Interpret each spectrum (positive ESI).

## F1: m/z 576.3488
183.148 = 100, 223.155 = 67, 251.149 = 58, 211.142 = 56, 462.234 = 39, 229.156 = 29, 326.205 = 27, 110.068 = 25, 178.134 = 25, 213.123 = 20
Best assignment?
Ion C28H46N7O6+, likely [M+H]+ of C28H45N7O6; structure open. Confidence 0.89. Retention 3.9 min.
Peak assignments: 462.234 C22H32N5O6+ | 213.123 C10H17N2O3+ | 211.142 C11H19N2O2+ | 183.148 C10H19N2O+
Chance of each structure for C28H45N7O6 [M+H]+: CC(C)CC(NC(=O)C1CCCN1C(=O)C(CC(C)C)NC(=O)C(N)Cc1cnc[nH]1)C(=O)N1CCCC1C(=O)O: 0.18 | CCC(C)C(NC(=O)C(N)Cc1cnc[nH]1)C(=O)N1CCCC1C(=O)NC(CC(C)C)C(=O)N1CCCC1C(=O)O (in silico): 0.07 | CCC(C)C(NC(=O)C1CCCN1C(=O)C(NC(=O)C(N)Cc1cnc[nH]1)C(C)CC)C(=O)N1CCCC1C(=O)O (in silico): 0.05 | CC(C)CC(N)C(=O)NC(Cc1cnc[nH]1)C(=O)N1CCCC1C(=O)NC(CC(C)C)C(=O)N1CCCC1C(=O)O (in silico): 0.03 | something else: 0.67

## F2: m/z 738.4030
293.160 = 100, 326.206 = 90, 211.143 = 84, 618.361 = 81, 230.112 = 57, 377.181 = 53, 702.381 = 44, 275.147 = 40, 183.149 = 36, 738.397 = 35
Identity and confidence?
Ion C34H56N7O11+, likely [M+H]+ of C34H55N7O11; structure open. Confidence 0.77. Retention 4.0 min.
Peak assignments: 738.397 C34H56N7O11+ (precursor) | 702.381 C34H52N7O9+ (loss of 2 H2O) | 211.143 C11H19N2O2+ | 183.149 C10H19N2O+

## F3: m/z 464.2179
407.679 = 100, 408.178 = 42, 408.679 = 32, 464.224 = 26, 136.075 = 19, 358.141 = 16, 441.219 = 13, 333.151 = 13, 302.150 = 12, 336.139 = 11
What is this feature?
No formula scored well. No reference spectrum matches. Retention 5.0 min.

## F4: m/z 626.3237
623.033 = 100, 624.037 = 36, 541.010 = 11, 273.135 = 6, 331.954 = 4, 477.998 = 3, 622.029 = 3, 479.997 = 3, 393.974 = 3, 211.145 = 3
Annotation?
Ion formula probably C31H44N7O7+. Some main peaks are unassigned, so the spectrum may be mixed. Retention 5.9 min.

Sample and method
Sample origin: Staphylococcus aureus
Acquired on: impact
Time: 1.5 h
Strain: LAC
Medium: RPMI + 10% LB
Method: positive polarity, MS2
Project: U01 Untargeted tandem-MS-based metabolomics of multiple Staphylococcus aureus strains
Tags: staphylococcus aureus, Tandem-MS, MS/MS, Untargeted
MassIVE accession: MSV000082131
